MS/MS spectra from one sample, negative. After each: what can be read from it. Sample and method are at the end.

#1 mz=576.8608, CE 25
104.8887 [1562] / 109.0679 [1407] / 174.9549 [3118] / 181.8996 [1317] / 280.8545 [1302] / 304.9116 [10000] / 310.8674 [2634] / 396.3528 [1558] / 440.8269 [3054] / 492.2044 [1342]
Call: Likely inorganic or metal-containing ion. Retention time: 0.8 min.

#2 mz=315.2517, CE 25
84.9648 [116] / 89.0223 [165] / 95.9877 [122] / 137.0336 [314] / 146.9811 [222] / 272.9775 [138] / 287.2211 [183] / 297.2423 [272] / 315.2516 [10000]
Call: Tentative composition C18H35O4-. Retention time: 1.1 min.

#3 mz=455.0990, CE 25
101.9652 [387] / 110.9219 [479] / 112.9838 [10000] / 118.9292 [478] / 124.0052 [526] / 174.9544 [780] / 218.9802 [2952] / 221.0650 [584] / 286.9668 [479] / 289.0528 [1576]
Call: Candidate ion formulas, none certain: C22H20FN4O2S2- 0.38. Retention time: 1.2 min.

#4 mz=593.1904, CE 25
89.0226 [2932] / 101.0224 [3137] / 102.9543 [1621] / 143.0343 [1738] "C6H7O4-" / 161.0436 [10000] "C6H9O5-" / 179.0546 [3774] "C6H11O6-" / 221.0647 [3420] "C8H13O7-" / 250.8838 [1924] / 383.1189 [2886]
Call: Tentative composition C21H37O19-. Retention time: 1.2 min.

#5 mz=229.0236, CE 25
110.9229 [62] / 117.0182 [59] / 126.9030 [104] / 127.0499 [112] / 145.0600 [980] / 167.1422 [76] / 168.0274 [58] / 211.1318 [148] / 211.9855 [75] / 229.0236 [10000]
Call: Likely inorganic or metal-containing ion. A better scan would help confirm this. Retention time: 1.2 min.

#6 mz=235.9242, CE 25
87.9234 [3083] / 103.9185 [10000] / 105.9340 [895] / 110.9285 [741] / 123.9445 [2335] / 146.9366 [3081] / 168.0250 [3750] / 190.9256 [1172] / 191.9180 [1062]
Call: Likely inorganic or metal-containing ion. Retention time: 0.8 min.

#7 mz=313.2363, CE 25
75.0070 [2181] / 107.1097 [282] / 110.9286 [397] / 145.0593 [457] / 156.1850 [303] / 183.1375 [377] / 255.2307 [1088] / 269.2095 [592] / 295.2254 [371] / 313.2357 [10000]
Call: Likely formula C18H34O4 ([M-H]-, ion C18H33O4-). Retention time: 1.3 min.

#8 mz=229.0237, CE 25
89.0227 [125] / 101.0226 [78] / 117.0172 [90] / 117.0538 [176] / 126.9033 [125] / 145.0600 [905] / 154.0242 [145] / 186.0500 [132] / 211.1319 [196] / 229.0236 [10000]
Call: Likely inorganic or metal-containing ion. A better scan would help confirm this. Retention time: 1.1 min.

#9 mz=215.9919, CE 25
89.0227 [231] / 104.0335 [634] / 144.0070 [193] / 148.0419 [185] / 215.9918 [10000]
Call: Likely inorganic or metal-containing ion. A better scan would help confirm this. The spectrum may be mixed. Retention time: 1.1 min.

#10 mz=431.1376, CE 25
89.0227 [10000] / 97.0277 [871] / 101.0227 [2605] "C4H5O3-" / 113.0223 [997] / 119.0330 [827] / 143.0336 [782] "C6H7O4-" / 161.0435 [4707] "C6H9O5-" / 179.0544 [2603] "C6H11O6-" / 221.0648 [2484] "C8H13O7-" / 263.0756 [500] "C10H15O8-"
Call: Tentative composition C15H27O14-. Retention time: 1.2 min.

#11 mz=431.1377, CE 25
89.0227 [10000] / 97.0278 [701] "C5H5O2-" / 101.0227 [2415] "C4H5O3-" / 113.0226 [923] "C5H5O3-" / 119.0329 [739] / 143.0331 [728] "C6H7O4-" / 161.0437 [4775] "C6H9O5-" / 179.0543 [2389] "C6H11O6-" / 221.0646 [2252] "C8H13O7-" / 263.0756 [459] "C10H15O8-"
Call: Tentative composition C15H27O14-. Retention time: 1.3 min.

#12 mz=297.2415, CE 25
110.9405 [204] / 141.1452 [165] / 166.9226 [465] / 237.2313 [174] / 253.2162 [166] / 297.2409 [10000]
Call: Tentative composition C18H33O3-. A better scan would help confirm this. Retention time: 0.9 min.

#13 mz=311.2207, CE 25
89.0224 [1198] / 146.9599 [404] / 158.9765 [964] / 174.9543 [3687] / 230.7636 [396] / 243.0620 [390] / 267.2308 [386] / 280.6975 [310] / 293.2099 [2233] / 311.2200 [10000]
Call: The ion is C18H31O4-. A better scan would help confirm this. Retention time: 1.3 min.

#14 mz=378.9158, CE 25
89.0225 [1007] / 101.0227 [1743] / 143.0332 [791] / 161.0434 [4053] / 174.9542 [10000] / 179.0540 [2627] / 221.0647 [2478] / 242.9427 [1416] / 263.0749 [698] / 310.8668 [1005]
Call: Likely inorganic or metal-containing ion. A better scan would help confirm this. The spectrum may be mixed. Retention time: 0.9 min.

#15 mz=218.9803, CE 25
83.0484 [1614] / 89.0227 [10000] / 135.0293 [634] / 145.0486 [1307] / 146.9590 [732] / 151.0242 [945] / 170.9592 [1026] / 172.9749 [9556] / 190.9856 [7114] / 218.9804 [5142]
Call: Likely inorganic or metal-containing ion. Retention time: 1.2 min.

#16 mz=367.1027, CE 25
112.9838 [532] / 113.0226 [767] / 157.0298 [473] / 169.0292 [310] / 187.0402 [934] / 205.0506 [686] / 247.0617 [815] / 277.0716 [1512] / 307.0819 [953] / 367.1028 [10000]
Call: Losses from the precursor: C2H4O2 to 307.0819, C6H10O5 to 205.0506, C6H12O6 to 187.0402. Retention time: 1.1 min.

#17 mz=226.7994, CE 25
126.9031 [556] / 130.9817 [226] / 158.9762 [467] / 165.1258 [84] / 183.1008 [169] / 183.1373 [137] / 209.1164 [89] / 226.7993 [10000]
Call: Likely inorganic or metal-containing ion. Retention time: 1.2 min.

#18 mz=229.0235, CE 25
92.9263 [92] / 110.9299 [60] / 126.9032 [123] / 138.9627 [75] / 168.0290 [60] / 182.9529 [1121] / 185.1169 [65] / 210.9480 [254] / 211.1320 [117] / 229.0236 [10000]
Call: Likely inorganic or metal-containing ion. Retention time: 0.9 min.

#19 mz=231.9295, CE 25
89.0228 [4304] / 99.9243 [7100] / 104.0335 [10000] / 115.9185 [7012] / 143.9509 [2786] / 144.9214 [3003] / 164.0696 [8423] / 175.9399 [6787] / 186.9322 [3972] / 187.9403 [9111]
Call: Likely inorganic or metal-containing ion. Retention time: 1.1 min.

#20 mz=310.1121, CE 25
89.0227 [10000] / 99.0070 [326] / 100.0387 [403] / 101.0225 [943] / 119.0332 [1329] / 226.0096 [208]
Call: Tentative composition C11H20NO9-. Some main peaks are unassigned, so the spectrum may be mixed. Retention time: 1.2 min.

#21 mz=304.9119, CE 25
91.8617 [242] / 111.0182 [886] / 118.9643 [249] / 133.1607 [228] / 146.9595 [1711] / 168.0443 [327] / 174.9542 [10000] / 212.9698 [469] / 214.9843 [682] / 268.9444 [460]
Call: Likely inorganic or metal-containing ion. Retention time: 0.9 min.

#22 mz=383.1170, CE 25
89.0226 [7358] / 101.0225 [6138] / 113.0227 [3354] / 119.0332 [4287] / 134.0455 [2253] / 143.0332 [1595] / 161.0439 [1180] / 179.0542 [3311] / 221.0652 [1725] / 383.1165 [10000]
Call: Likely formula C14H24O12 ([M-H]-, ion C14H23O12-). Retention time: 1.1 min.

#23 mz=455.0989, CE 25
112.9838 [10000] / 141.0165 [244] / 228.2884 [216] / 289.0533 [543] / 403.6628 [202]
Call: Candidate ion formulas, none certain: C22H20FN4O2S2- 0.25. Retention time: 0.9 min.

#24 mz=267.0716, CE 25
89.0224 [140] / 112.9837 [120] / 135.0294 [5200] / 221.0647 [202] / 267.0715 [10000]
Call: Tentative composition C10H11N4O5-. Retention time: 1.2 min.

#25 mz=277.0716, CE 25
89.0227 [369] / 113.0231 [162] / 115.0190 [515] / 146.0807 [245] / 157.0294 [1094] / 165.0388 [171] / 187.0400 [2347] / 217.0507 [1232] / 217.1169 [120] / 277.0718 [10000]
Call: Losses from the precursor: C2H4O2 to 217.0507, C6H10O5 to 115.0190. Retention time: 1.2 min.

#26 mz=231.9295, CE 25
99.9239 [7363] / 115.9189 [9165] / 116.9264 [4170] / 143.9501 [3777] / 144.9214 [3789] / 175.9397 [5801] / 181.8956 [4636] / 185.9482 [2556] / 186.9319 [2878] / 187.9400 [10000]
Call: Likely inorganic or metal-containing ion. Retention time: 0.8 min.

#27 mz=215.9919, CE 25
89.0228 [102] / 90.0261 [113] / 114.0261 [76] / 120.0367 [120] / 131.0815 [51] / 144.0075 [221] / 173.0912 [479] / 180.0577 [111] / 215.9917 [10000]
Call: Likely inorganic or metal-containing ion. A better scan would help confirm this. The spectrum may be mixed. Retention time: 1.0 min.

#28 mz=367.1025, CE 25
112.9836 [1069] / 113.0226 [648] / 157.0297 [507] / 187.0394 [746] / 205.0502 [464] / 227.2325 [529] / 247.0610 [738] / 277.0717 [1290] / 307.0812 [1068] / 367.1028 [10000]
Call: Losses from the precursor: C2H4O2 to 307.0812, C6H10O5 to 205.0502, C6H12O6 to 187.0394. Retention time: 1.2 min.

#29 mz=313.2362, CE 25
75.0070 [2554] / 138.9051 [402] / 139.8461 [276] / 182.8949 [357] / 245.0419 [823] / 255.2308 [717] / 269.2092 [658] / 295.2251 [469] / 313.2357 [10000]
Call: Likely formula C18H34O4 ([M-H]-, ion C18H33O4-). Retention time: 0.9 min.

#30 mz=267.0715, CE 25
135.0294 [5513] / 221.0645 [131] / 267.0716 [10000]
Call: The ion is C10H11N4O5-. A better scan would help confirm this. Retention time: 1.0 min.

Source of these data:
Species: Mus musculus
Mass spectrometer: Thermo Q Exactive Plus Orbitrap
Study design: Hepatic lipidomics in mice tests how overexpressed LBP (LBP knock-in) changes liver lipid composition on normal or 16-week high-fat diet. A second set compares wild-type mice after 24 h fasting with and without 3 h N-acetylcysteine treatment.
Method: negative mode, reversed phase C18
Treatment: normal diet
Genotype: LBP overexpression knock-in (LBP KI/KI)
Material: liver
Time: 16 weeks
Dataset: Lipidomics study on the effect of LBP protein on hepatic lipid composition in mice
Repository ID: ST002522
